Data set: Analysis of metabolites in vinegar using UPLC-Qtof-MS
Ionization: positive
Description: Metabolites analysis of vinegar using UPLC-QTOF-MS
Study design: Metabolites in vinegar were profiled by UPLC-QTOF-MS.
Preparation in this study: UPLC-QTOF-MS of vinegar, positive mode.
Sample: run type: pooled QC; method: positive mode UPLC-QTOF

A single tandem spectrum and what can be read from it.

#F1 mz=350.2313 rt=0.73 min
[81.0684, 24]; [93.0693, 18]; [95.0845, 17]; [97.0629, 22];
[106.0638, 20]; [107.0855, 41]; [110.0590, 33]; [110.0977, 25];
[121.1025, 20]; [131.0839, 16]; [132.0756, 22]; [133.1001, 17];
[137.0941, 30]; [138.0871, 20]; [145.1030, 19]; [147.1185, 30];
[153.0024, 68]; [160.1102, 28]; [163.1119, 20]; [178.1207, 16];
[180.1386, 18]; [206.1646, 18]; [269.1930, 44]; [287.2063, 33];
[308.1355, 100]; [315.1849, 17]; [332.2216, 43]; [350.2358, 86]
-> Mass differences fit H2O to 332.2216. Low-mass fragments fit 121.1025 C9H13+, 110.0977 C7H12N+.
